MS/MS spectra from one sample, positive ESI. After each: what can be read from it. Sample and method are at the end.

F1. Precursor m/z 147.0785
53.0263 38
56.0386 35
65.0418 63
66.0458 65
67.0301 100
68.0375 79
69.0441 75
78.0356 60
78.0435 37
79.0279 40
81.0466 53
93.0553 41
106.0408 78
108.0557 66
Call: No formula scored well. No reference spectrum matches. Eluted at 1.7 min.

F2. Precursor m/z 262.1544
57.0698 41 C4H9+
77.0364 18
94.0640 28 C6H8N+
106.0636 19 C7H8N+
108.0543 16 C5H6N3+
109.0730 21
134.0698 20 C7H8N3+
135.0804 24 C9H11O+
136.0860 100 C7H10N3+
160.0878 34 C9H10N3+
176.0790 16
177.0804 18
178.0982 27 C9H12N3O+
218.1293 24 C12H16N3O+
Call: Tentative composition C14H20N3O2+. Eluted at 1.7 min.

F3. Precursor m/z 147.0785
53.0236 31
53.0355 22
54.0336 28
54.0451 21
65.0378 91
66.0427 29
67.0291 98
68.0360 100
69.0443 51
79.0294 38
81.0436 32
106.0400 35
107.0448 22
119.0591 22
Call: No formula scored well. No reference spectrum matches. Eluted at 1.7 min.

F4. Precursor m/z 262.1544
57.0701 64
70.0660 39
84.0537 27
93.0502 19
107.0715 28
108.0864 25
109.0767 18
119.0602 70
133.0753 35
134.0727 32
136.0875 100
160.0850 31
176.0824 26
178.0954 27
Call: Tentative formulas, best first: C14H20N3O2+ 0.52. The first would be C14H19N3O2 as [M+H]+. Assuming C14H20N3O2+: main product ions: 176.0824 C9H10N3O+, 136.0875 C7H10N3+, 133.0753 C8H9N2+, 119.0602 C7H7N2+, 109.0767 C6H9N2+, 70.0660 C4H8N+, 57.0701 C4H9+. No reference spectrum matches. Eluted at 1.7 min.

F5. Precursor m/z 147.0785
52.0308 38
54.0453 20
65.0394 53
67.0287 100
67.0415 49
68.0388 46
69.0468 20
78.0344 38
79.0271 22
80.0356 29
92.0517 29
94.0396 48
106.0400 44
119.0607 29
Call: Low-mass fragments fit 78.0344 C5H4N+, 65.0394 C5H5+. No formula scored well. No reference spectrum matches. Eluted at 1.7 min.

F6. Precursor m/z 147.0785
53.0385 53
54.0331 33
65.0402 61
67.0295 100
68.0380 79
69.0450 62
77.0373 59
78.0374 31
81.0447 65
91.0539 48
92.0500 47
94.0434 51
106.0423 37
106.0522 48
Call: Low-mass fragments fit 92.0500 C6H6N+, 81.0447 C4H5N2+, 69.0450 C3H5N2+, 53.0385 C4H5+. No formula scored well. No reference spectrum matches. Eluted at 1.7 min.

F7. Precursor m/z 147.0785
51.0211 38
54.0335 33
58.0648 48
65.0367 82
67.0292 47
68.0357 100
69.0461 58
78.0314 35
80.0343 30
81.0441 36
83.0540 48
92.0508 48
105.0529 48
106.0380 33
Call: Low-mass fragments fit 69.0461 C3H5N2+. No formula scored well. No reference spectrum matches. Eluted at 1.7 min.

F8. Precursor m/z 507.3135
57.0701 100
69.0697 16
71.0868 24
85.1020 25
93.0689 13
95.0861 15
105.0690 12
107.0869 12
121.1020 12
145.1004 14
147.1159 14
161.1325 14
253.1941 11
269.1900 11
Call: Low-mass fragments fit 161.1325 C12H17+, 121.1020 C9H13+, 107.0869 C8H11+, 95.0861 C7H11+, 85.1020 C6H13+, 71.0868 C5H11+, 69.0697 C5H9+, 57.0701 C4H9+. Tentative formulas, best first: C25H47O10+ 0.38. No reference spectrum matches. Eluted at 1.8 min.

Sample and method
Species named by the depositors: Marine sponges, algae and tunicates
Study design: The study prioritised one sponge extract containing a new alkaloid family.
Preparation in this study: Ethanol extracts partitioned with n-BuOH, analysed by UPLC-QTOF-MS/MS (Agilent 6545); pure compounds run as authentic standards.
Material: marine sponge n-BuOH extract
Method: UPLC-QTOF MS/MS, Agilent 6545
Extract: n-BuOH partition of EtOH extract
Study: Marine Specimens Lab
MassIVE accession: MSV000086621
